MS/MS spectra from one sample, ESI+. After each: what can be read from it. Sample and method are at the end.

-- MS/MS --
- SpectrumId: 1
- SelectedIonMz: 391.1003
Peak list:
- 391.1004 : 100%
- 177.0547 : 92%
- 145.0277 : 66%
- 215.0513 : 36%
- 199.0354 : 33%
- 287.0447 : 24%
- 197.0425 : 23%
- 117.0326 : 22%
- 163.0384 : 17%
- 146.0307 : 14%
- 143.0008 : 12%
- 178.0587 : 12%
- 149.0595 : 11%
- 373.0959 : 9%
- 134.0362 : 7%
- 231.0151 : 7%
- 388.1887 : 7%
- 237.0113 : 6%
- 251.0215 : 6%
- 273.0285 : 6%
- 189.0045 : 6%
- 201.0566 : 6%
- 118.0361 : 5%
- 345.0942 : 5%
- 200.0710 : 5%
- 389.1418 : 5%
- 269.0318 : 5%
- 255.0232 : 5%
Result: Tentatively 3-O-Feruloylquinic acid, COc1cc(C=CC(=O)OC2CC(O)(C(=O)O)CC(O)C2O)ccc1O (C17H20O9, [M+Na]+). Likely class: Organooxygen compounds. Confidence 0.68. Retention 3.4 min.
Possible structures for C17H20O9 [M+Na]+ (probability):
  3-O-Feruloylquinic acid, COc1cc(C=CC(=O)OC2CC(O)(C(=O)O)CC(O)C2O)ccc1O: 68%
  4-Feruloylquinic acid, COc1cc(C=CC(=O)OC2C(O)CC(O)(C(=O)O)CC2O)ccc1O: 9%
  something else: 23%
Peak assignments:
  117.0326: C8H5O+
  145.0277: C9H5O2+
  149.0595: C9H9O2+
  177.0547: C10H9O3+
  197.0425: C7H10NaO5+
  199.0354: C10H8NaO3+
  215.0513: C7H12NaO6+
  345.0942: C16H18NaO7+ loss of CH2O2
  391.1004: precursor

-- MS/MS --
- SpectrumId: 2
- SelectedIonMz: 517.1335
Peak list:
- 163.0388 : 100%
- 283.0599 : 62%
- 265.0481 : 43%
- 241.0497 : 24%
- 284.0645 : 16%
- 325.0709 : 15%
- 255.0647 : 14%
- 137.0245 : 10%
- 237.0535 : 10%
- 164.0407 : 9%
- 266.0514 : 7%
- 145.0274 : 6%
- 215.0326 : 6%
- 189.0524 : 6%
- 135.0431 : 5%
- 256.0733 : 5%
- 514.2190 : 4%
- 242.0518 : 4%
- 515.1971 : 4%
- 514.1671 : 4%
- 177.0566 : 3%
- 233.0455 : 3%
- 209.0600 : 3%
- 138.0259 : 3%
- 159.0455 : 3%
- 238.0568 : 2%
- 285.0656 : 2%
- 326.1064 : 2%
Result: [M+H]+ of C25H24O12; a weak lead is Isochlorogenic acid A, O=C(C=Cc1ccc(O)c(O)c1)OC1CC(O)(C(=O)O)CC(OC(=O)C=Cc2ccc(O)c(O)c2)C1O or something close to it. Confidence 0.67. Retention 3.6 min.
Possible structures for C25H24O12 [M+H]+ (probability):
  O=C(C=Cc1ccc2c(c1)OC(=O)CC(c1ccc(O)c(O)c1)O2)OC1CC(O)(C(=O)O)CC(O)C1O (in silico): 8%
  Cynarin, O=C(C=Cc1ccc(O)c(O)c1)OC1CC(OC(=O)C=Cc2ccc(O)c(O)c2)(C(=O)O)CC(O)C1O: 7%
  3,4-di-O-caffeoylquinic acid, O=C(C=Cc1ccc(O)c(O)c1)OC1CC(O)(C(=O)O)CC(O)C1OC(=O)C=Cc1ccc(O)c(O)c1: 6%
  Isochlorogenic acid A, O=C(C=Cc1ccc(O)c(O)c1)OC1CC(O)(C(=O)O)CC(OC(=O)C=Cc2ccc(O)c(O)c2)C1O: 5%
  something else: 74%
Peak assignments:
  135.0431: C8H7O2+
  145.0274: C9H5O2+
  215.0326: C12H7O4+
  237.0535: C15H9O3+
  241.0497: C14H9O4+
  255.0647: C15H11O4+
  265.0481: C16H9O4+
  283.0599: C16H11O5+
  325.0709: C18H13O6+

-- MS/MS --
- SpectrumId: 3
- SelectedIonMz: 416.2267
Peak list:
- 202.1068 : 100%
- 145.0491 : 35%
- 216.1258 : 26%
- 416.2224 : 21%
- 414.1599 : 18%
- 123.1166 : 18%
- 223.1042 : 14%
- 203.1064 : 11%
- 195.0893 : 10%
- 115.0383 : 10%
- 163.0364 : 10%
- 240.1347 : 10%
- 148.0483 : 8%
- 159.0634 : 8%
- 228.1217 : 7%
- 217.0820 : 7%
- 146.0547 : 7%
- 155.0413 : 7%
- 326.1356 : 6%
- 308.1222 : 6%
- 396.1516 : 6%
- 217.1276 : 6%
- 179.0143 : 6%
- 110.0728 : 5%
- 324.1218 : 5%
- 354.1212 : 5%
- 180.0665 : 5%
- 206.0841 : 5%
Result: Likely formula C20H33NO8 ([M+H]+, ion C20H34NO8+). This scan alone may not settle the call. Confidence 0.85. Retention 3.4 min.
Peak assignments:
  115.0383: C5H7O3+
  123.1166: C9H15+
  145.0491: C6H9O4+
  195.0893: C10H13NO3+•
  202.1068: C9H16NO4+
  203.1064: C13H15O2+
  228.1217: C11H18NO4+
  416.2224: precursor

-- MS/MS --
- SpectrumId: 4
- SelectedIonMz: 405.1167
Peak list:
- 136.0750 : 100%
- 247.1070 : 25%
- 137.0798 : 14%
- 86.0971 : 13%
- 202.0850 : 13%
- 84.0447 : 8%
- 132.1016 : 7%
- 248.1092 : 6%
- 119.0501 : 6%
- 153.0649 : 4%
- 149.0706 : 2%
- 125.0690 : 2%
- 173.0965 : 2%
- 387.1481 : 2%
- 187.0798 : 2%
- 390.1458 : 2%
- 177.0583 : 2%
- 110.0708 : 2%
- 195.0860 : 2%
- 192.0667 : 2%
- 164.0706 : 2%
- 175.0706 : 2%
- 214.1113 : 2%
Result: Fragments with one fitting formula: 86.0971 C5H12N+, 84.0447 C4H6NO+. Retention 3.8 min.

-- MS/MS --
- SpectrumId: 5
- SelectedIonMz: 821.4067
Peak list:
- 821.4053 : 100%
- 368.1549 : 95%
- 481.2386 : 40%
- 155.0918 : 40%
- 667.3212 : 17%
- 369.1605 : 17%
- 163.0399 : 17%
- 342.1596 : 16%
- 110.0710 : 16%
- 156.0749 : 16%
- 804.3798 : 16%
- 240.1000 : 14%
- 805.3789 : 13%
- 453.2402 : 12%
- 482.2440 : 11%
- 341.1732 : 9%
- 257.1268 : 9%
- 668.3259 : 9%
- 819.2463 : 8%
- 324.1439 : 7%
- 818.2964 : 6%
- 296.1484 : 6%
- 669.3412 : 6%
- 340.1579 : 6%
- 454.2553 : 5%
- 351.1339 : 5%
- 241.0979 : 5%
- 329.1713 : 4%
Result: Best ion formula, uncertain: C38H53N12O9+. Confidence 0.58. Retention 3.7 min.
Peak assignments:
  110.0710: C5H8N3+
  155.0918: C6H11N4O+
  241.0979: C14H13N2O2+
  296.1484: C15H22NO5+
  368.1549: C15H22N5O6+
  804.3798: C38H50N11O9+ loss of NH3
  821.4053: precursor

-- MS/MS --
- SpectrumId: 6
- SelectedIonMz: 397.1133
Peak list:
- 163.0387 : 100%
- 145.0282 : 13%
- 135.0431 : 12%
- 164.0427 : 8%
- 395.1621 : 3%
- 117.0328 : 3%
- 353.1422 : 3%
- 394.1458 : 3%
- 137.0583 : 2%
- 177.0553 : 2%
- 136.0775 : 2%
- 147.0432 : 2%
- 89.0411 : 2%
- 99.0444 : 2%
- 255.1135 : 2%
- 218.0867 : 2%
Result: Likely formula C18H20O10 ([M+H]+, ion C18H21O10+). Confidence 0.85. Retention 3.6 min.
Possible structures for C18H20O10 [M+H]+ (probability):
  COC(=O)C12CC(O)C(O)C(O1)C(COC(=O)C=Cc1ccc(O)c(O)c1)O2: 10%
  CC(=O)OC1(C(=O)O)CC(O)C(OC(=O)C=Cc2ccc(O)c(O)c2)C(O)C1: 4%
  CC(=O)OC1C(O)CC(O)(C(=O)O)CC1OC(=O)C=Cc1ccc(O)c(O)c1: 3%
  something else: 83%
Peak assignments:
  135.0431: C8H7O2+
  145.0282: C9H5O2+

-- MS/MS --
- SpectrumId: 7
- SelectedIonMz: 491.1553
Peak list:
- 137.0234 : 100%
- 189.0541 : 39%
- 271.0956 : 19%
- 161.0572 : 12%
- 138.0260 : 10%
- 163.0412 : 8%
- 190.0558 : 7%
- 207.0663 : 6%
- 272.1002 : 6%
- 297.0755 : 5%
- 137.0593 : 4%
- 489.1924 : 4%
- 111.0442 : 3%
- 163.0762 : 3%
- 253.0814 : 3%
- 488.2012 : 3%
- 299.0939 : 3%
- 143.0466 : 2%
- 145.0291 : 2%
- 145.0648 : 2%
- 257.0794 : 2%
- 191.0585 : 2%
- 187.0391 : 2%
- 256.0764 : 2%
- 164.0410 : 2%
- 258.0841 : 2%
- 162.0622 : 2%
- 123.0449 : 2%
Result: Best ion formula, uncertain: C24H27O11+. This scan alone may not settle the call. Confidence 0.84. Retention 3.4 min.
Peak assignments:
  137.0234: C7H5O3+
  137.0593: C8H9O2+
  189.0541: C11H9O3+
  271.0956: C16H15O4+
  297.0755: C17H13O5+

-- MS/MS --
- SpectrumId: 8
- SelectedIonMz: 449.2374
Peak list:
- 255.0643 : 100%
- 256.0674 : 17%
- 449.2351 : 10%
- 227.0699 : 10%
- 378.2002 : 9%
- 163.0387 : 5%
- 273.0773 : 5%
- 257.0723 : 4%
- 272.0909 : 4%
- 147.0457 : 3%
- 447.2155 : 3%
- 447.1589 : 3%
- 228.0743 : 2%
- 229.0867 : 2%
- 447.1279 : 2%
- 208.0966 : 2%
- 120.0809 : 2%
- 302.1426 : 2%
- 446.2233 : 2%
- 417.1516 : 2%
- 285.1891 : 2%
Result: The ion is C20H34N4NaO6+. This ion alone may not settle the call. Much of the strong signal is not assigned to this ion. Retention 4.0 min.

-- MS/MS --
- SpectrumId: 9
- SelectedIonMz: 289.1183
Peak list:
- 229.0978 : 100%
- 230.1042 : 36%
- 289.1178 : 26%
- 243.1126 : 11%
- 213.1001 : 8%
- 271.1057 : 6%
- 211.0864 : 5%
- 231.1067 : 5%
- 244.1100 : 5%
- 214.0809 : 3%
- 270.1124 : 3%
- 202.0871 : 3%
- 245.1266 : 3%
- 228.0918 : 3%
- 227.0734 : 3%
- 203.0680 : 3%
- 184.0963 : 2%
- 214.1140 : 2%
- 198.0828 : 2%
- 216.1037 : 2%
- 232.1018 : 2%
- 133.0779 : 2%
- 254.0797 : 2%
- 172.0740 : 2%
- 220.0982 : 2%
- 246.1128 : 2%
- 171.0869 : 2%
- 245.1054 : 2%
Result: Likely formula C15H16N2O4 ([M+H]+, ion C15H17N2O4+). Confidence 0.77. Retention 3.6 min.
Peak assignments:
  211.0864: C13H11N2O+ loss of C2H6O3
  229.0978: C13H13N2O2+ loss of C2H4O2
  230.1042: C13H14N2O2+•
  243.1126: C14H15N2O2+ loss of CH2O2
  289.1178: precursor

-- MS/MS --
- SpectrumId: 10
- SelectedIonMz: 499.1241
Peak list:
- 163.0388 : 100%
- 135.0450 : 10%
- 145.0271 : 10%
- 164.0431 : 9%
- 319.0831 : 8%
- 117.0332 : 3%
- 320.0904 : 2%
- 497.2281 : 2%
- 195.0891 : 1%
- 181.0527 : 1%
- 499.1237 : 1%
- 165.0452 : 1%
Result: The ion is C25H23O11+. This scan alone may not settle the call. Confidence 0.97. Retention 4.0 min.

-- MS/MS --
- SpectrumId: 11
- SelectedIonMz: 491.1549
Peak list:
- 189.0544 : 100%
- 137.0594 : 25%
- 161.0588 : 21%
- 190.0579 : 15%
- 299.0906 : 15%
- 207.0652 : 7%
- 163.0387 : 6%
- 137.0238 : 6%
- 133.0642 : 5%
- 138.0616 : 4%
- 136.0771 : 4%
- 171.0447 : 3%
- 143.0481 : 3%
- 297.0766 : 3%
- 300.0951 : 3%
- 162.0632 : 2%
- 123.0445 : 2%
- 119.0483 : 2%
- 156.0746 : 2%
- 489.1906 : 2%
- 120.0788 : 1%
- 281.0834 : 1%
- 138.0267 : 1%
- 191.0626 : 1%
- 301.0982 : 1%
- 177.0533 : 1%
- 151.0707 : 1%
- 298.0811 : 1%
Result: Best ion formula, uncertain: C24H27O11+. Confidence 0.58. Retention 4.0 min.
Peak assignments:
  133.0642: C9H9O+
  137.0238: C7H5O3+
  137.0594: C8H9O2+
  161.0588: C10H9O2+
  189.0544: C11H9O3+
  207.0652: C11H11O4+
  299.0906: C17H15O5+

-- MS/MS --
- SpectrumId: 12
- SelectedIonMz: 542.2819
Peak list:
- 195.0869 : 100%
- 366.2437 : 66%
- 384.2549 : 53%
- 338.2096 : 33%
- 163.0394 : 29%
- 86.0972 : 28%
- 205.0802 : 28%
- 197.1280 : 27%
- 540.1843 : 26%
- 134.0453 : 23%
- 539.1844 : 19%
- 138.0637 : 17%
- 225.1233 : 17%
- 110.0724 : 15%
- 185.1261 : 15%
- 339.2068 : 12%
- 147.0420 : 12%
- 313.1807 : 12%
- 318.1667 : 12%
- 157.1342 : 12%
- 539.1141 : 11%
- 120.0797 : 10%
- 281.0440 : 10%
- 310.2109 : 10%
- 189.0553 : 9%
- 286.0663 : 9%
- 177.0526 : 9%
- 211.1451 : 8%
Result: Likely formula C24H39N5O9 ([M+H]+, ion C24H40N5O9+). This scan alone may not settle the call. Confidence 0.88. Retention 3.9 min.
Peak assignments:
  86.0972: C5H12N+
  120.0797: C8H10N+
  147.0420: C7H5N3O+•
  157.1342: C8H17N2O+
  197.1280: C10H17N2O2+
  225.1233: C11H17N2O3+
  286.0663: C10H12N3O7+
  310.2109: C16H28N3O3+
  313.1807: C20H25O3+
  338.2096: C22H28NO2+
  339.2068: C21H27N2O2+

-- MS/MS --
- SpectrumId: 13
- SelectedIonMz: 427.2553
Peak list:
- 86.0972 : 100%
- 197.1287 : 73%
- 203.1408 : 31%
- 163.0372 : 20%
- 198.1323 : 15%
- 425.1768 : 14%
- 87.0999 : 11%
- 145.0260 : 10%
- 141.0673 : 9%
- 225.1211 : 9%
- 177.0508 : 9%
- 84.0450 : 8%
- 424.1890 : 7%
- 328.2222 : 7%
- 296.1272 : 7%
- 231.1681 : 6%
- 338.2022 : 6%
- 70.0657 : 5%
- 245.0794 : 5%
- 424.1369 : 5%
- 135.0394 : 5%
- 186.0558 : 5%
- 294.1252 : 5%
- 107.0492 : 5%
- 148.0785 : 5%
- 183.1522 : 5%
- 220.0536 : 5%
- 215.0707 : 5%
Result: Fragments with one fitting formula: 84.0450 C4H6NO+, 70.0657 C4H8N+. Retention 4.0 min.

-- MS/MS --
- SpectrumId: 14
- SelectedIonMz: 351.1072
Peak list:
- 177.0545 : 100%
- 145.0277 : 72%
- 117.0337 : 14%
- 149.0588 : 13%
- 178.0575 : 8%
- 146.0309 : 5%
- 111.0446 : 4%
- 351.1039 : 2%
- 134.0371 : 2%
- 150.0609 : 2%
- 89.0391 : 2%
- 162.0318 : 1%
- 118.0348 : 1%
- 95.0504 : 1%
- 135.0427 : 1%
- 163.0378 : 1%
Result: The ion is C17H19O8+. Likely class: Cinnamic acids and derivatives. Confidence 1.00. Retention 3.9 min.
Possible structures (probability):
  3-O-Feruloylquinic acid, COc1cc(C=CC(=O)OC2CC(O)(C(=O)O)CC(O)C2O)ccc1O as [M+H-H2O]+: 30%
  3-Feruloyl-1,5-quinolactone, COc1cc(C=CC(=O)OC2CC3(O)CC(OC3=O)C2O)ccc1O as [M+H]+: 10%
  4-Feruloyl-1,5-quinolactone, COc1cc(C=CC(=O)OC2C(O)CC3(O)CC2OC3=O)ccc1O as [M+H]+: 8%
  4-Feruloylquinic acid, COc1cc(C=CC(=O)OC2C(O)CC(O)(C(=O)O)CC2O)ccc1O as [M+H-H2O]+: 7%
  COc1cc(C=CC(=O)OC2CC(C(=O)O)=CC(O)C2O)ccc1O as [M+H]+: 4%
  something else: 41%
Peak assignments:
  117.0337: C8H5O+
  145.0277: C9H5O2+
  149.0588: C9H9O2+
  177.0545: C10H9O3+
  351.1039: precursor

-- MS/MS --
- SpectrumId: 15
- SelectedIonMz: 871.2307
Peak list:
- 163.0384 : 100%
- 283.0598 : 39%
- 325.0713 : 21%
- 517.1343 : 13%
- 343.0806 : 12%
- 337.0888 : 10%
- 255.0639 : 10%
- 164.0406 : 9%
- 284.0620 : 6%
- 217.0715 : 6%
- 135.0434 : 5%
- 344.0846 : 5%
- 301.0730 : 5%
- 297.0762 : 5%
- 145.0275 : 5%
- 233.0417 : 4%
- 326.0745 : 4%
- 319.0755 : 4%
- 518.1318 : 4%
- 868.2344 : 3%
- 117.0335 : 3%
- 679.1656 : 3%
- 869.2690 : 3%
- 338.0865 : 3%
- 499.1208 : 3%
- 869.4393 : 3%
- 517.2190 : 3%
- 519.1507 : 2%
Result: Best ion formula, uncertain: C41H43O21+. Confidence 0.62. Retention 3.7 min.
Peak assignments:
  135.0434: C8H7O2+
  145.0275: C9H5O2+
  255.0639: C15H11O4+
  283.0598: C16H11O5+
  297.0762: C17H13O5+
  325.0713: C18H13O6+
  343.0806: C18H15O7+
  517.1343: C25H25O12+

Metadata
Source given for the study: food metagenome
MS platform: maXis
Method: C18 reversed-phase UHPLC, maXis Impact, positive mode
Extract: ethanol
Material: coffee
Study: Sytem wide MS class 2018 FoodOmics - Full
